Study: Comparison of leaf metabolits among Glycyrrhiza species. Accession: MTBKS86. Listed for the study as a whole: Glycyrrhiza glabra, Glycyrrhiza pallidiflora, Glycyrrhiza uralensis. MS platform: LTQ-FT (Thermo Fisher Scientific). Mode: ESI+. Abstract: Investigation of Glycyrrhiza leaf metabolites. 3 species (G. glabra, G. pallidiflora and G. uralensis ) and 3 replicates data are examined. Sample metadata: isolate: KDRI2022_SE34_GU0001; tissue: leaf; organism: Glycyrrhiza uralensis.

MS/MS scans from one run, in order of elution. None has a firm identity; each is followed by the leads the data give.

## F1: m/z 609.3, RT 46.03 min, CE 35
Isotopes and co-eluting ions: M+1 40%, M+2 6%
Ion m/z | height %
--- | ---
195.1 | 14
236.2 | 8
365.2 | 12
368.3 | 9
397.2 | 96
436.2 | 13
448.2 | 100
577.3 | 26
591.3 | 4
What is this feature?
Best ion formula, uncertain: C33H41N2O9+. This spectrum alone may not be enough to confirm it. Estimated probability 0.75.
Structure candidates for C33H40N2O9 [M+H]+, most likely first: 57% Reserpine, COC(=O)C1C2CC3c4[nH]c5cc(OC)ccc5c4CCN3CC2CC(OC(=O)c2cc(OC)c(OC)c(OC)c2)C1OC | 7% Methoserpidine, COC(=O)C1C2CC3c4[nH]c5ccc(OC)cc5c4CCN3CC2CC(OC(=O)c2cc(OC)c(OC)c(OC)c2)C1OC | 36% other

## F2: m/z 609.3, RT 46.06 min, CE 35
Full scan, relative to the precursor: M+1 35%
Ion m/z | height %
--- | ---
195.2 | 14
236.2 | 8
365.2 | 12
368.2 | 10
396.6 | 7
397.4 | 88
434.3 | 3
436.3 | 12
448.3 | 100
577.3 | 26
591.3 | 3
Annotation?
Best ion formula, uncertain: C33H41N2O9+. This spectrum alone may not be enough to confirm it.

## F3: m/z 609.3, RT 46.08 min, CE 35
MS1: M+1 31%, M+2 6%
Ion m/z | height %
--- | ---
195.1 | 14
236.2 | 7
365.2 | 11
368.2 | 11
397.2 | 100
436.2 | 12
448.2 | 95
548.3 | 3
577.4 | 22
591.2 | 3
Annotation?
Best ion formula, uncertain: C33H41N2O9+. This spectrum alone may not be enough to confirm it.

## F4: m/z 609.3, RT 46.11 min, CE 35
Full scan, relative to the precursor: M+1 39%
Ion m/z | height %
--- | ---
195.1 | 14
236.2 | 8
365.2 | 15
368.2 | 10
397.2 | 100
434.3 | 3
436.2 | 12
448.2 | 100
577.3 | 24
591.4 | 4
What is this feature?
[M+H]+ of C33H40N2O9; best candidate, uncertain: Reserpine, COC(=O)C1C2CC3c4[nH]c5cc(OC)ccc5c4CCN3CC2CC(OC(=O)c2cc(OC)c(OC)c(OC)c2)C1OC. This spectrum alone may not be enough to confirm it. Estimated probability 0.52.
Structure candidates for C33H40N2O9 [M+H]+, most likely first: 52% Reserpine, COC(=O)C1C2CC3c4[nH]c5cc(OC)ccc5c4CCN3CC2CC(OC(=O)c2cc(OC)c(OC)c(OC)c2)C1OC | 7% Methoserpidine, COC(=O)C1C2CC3c4[nH]c5ccc(OC)cc5c4CCN3CC2CC(OC(=O)c2cc(OC)c(OC)c(OC)c2)C1OC | 41% other

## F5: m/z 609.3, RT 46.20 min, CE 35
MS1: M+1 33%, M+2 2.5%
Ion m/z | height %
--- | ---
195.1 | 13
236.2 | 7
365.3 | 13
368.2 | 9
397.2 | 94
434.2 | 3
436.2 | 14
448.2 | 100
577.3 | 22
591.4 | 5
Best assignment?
Best ion formula, uncertain: C33H41N2O9+. This spectrum alone may not be enough to confirm it. Estimated probability 0.75.
Structure candidates for C33H40N2O9 [M+H]+, most likely first: 51% Reserpine, COC(=O)C1C2CC3c4[nH]c5cc(OC)ccc5c4CCN3CC2CC(OC(=O)c2cc(OC)c(OC)c(OC)c2)C1OC | 6% Methoserpidine, COC(=O)C1C2CC3c4[nH]c5ccc(OC)cc5c4CCN3CC2CC(OC(=O)c2cc(OC)c(OC)c(OC)c2)C1OC | 43% other

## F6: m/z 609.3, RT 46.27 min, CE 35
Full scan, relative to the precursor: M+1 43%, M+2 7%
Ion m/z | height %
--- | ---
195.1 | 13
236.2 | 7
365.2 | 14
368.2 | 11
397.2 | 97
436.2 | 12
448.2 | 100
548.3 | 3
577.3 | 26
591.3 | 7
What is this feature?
[M+H]+ of C33H40N2O9; best candidate, uncertain: Reserpine, COC(=O)C1C2CC3c4[nH]c5cc(OC)ccc5c4CCN3CC2CC(OC(=O)c2cc(OC)c(OC)c(OC)c2)C1OC. This spectrum alone may not be enough to confirm it. Estimated probability 0.52.
Structure candidates for C33H40N2O9 [M+H]+, most likely first: 52% Reserpine, COC(=O)C1C2CC3c4[nH]c5cc(OC)ccc5c4CCN3CC2CC(OC(=O)c2cc(OC)c(OC)c(OC)c2)C1OC | 7% Methoserpidine, COC(=O)C1C2CC3c4[nH]c5ccc(OC)cc5c4CCN3CC2CC(OC(=O)c2cc(OC)c(OC)c(OC)c2)C1OC | 41% other

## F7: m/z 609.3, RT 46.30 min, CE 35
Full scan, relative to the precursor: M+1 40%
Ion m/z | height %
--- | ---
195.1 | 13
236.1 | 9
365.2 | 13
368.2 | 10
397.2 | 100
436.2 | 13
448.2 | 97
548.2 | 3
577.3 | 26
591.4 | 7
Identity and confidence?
[M+H]+ of C33H40N2O9; best candidate, uncertain: Reserpine, COC(=O)C1C2CC3c4[nH]c5cc(OC)ccc5c4CCN3CC2CC(OC(=O)c2cc(OC)c(OC)c(OC)c2)C1OC. This spectrum alone may not be enough to confirm it. Estimated probability 0.52.
Structure candidates for C33H40N2O9 [M+H]+, most likely first: 52% Reserpine, COC(=O)C1C2CC3c4[nH]c5cc(OC)ccc5c4CCN3CC2CC(OC(=O)c2cc(OC)c(OC)c(OC)c2)C1OC | 7% Methoserpidine, COC(=O)C1C2CC3c4[nH]c5ccc(OC)cc5c4CCN3CC2CC(OC(=O)c2cc(OC)c(OC)c(OC)c2)C1OC | 41% other

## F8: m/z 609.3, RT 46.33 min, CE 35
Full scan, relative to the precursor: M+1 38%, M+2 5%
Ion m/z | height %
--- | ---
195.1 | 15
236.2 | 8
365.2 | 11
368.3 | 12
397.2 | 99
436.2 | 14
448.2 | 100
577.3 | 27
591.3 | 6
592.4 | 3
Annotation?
Best ion formula, uncertain: C33H41N2O9+. This spectrum alone may not be enough to confirm it. Estimated probability 0.73.
Structure candidates for C33H40N2O9 [M+H]+, most likely first: 51% Reserpine, COC(=O)C1C2CC3c4[nH]c5cc(OC)ccc5c4CCN3CC2CC(OC(=O)c2cc(OC)c(OC)c(OC)c2)C1OC | 6% Methoserpidine, COC(=O)C1C2CC3c4[nH]c5ccc(OC)cc5c4CCN3CC2CC(OC(=O)c2cc(OC)c(OC)c(OC)c2)C1OC | 43% other

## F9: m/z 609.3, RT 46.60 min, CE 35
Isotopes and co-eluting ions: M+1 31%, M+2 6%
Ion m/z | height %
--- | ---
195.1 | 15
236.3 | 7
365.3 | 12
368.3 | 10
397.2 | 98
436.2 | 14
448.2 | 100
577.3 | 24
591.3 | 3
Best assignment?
[M+H]+ of C33H40N2O9; best candidate, uncertain: Reserpine, COC(=O)C1C2CC3c4[nH]c5cc(OC)ccc5c4CCN3CC2CC(OC(=O)c2cc(OC)c(OC)c(OC)c2)C1OC. This spectrum alone may not be enough to confirm it. Estimated probability 0.53.
Structure candidates for C33H40N2O9 [M+H]+, most likely first: 53% Reserpine, COC(=O)C1C2CC3c4[nH]c5cc(OC)ccc5c4CCN3CC2CC(OC(=O)c2cc(OC)c(OC)c(OC)c2)C1OC | 7% Methoserpidine, COC(=O)C1C2CC3c4[nH]c5ccc(OC)cc5c4CCN3CC2CC(OC(=O)c2cc(OC)c(OC)c(OC)c2)C1OC | 40% other

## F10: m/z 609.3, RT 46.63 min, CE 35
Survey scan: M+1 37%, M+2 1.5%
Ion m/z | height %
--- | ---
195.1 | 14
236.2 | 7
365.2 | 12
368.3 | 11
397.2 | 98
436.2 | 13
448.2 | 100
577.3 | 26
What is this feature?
Best ion formula, uncertain: C33H41N2O9+. This spectrum alone may not be enough to confirm it. Estimated probability 0.75.
Structure candidates for C33H40N2O9 [M+H]+, most likely first: 51% Reserpine, COC(=O)C1C2CC3c4[nH]c5cc(OC)ccc5c4CCN3CC2CC(OC(=O)c2cc(OC)c(OC)c(OC)c2)C1OC | 6% Methoserpidine, COC(=O)C1C2CC3c4[nH]c5ccc(OC)cc5c4CCN3CC2CC(OC(=O)c2cc(OC)c(OC)c(OC)c2)C1OC | 43% other

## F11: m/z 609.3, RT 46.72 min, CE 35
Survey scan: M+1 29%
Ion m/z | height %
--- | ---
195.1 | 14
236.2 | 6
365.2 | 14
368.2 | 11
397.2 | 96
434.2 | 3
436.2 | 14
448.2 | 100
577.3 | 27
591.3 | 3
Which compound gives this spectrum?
Best ion formula, uncertain: C33H41N2O9+. This spectrum alone may not be enough to confirm it. Estimated probability 0.75.
Structure candidates for C33H40N2O9 [M+H]+, most likely first: 51% Reserpine, COC(=O)C1C2CC3c4[nH]c5cc(OC)ccc5c4CCN3CC2CC(OC(=O)c2cc(OC)c(OC)c(OC)c2)C1OC | 6% Methoserpidine, COC(=O)C1C2CC3c4[nH]c5ccc(OC)cc5c4CCN3CC2CC(OC(=O)c2cc(OC)c(OC)c(OC)c2)C1OC | 43% other

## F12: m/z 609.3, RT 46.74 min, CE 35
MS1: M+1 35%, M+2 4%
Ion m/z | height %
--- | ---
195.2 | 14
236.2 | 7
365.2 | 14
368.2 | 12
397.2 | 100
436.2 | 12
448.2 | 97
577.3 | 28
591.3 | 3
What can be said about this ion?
Best ion formula, uncertain: C33H41N2O9+. This spectrum alone may not be enough to confirm it. Estimated probability 0.75.
Structure candidates for C33H40N2O9 [M+H]+, most likely first: 51% Reserpine, COC(=O)C1C2CC3c4[nH]c5cc(OC)ccc5c4CCN3CC2CC(OC(=O)c2cc(OC)c(OC)c(OC)c2)C1OC | 6% Methoserpidine, COC(=O)C1C2CC3c4[nH]c5ccc(OC)cc5c4CCN3CC2CC(OC(=O)c2cc(OC)c(OC)c(OC)c2)C1OC | 43% other

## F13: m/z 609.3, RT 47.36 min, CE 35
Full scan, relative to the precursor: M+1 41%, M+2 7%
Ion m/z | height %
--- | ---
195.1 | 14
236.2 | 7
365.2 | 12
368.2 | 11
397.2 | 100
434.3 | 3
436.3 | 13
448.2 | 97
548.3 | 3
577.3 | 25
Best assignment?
Best ion formula, uncertain: C33H41N2O9+. This spectrum alone may not be enough to confirm it. Estimated probability 0.75.
Structure candidates for C33H40N2O9 [M+H]+, most likely first: 57% Reserpine, COC(=O)C1C2CC3c4[nH]c5cc(OC)ccc5c4CCN3CC2CC(OC(=O)c2cc(OC)c(OC)c(OC)c2)C1OC | 7% Methoserpidine, COC(=O)C1C2CC3c4[nH]c5ccc(OC)cc5c4CCN3CC2CC(OC(=O)c2cc(OC)c(OC)c(OC)c2)C1OC | 36% other

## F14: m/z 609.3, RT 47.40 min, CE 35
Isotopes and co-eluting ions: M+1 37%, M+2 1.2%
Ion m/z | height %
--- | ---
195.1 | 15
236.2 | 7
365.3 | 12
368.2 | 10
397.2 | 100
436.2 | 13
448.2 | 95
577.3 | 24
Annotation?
[M+H]+ of C33H40N2O9; best candidate, uncertain: Reserpine, COC(=O)C1C2CC3c4[nH]c5cc(OC)ccc5c4CCN3CC2CC(OC(=O)c2cc(OC)c(OC)c(OC)c2)C1OC. This spectrum alone may not be enough to confirm it. Estimated probability 0.51.
Structure candidates for C33H40N2O9 [M+H]+, most likely first: 51% Reserpine, COC(=O)C1C2CC3c4[nH]c5cc(OC)ccc5c4CCN3CC2CC(OC(=O)c2cc(OC)c(OC)c(OC)c2)C1OC | 7% Methoserpidine, COC(=O)C1C2CC3c4[nH]c5ccc(OC)cc5c4CCN3CC2CC(OC(=O)c2cc(OC)c(OC)c(OC)c2)C1OC | 42% other

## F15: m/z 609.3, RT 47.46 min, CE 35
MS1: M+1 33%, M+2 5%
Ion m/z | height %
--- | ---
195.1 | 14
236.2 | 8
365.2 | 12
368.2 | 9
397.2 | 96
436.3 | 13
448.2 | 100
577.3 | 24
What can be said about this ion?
[M+H]+ of C33H40N2O9; best candidate, uncertain: Reserpine, COC(=O)C1C2CC3c4[nH]c5cc(OC)ccc5c4CCN3CC2CC(OC(=O)c2cc(OC)c(OC)c(OC)c2)C1OC. This spectrum alone may not be enough to confirm it. Estimated probability 0.53.
Structure candidates for C33H40N2O9 [M+H]+, most likely first: 53% Reserpine, COC(=O)C1C2CC3c4[nH]c5cc(OC)ccc5c4CCN3CC2CC(OC(=O)c2cc(OC)c(OC)c(OC)c2)C1OC | 7% Methoserpidine, COC(=O)C1C2CC3c4[nH]c5ccc(OC)cc5c4CCN3CC2CC(OC(=O)c2cc(OC)c(OC)c(OC)c2)C1OC | 40% other

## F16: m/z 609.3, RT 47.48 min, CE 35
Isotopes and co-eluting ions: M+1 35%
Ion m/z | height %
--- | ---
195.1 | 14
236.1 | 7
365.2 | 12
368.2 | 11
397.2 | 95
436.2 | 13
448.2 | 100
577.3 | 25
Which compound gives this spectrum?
[M+H]+ of C33H40N2O9; best candidate, uncertain: Reserpine, COC(=O)C1C2CC3c4[nH]c5cc(OC)ccc5c4CCN3CC2CC(OC(=O)c2cc(OC)c(OC)c(OC)c2)C1OC. This spectrum alone may not be enough to confirm it. Estimated probability 0.52.
Structure candidates for C33H40N2O9 [M+H]+, most likely first: 52% Reserpine, COC(=O)C1C2CC3c4[nH]c5cc(OC)ccc5c4CCN3CC2CC(OC(=O)c2cc(OC)c(OC)c(OC)c2)C1OC | 7% Methoserpidine, COC(=O)C1C2CC3c4[nH]c5ccc(OC)cc5c4CCN3CC2CC(OC(=O)c2cc(OC)c(OC)c(OC)c2)C1OC | 41% other
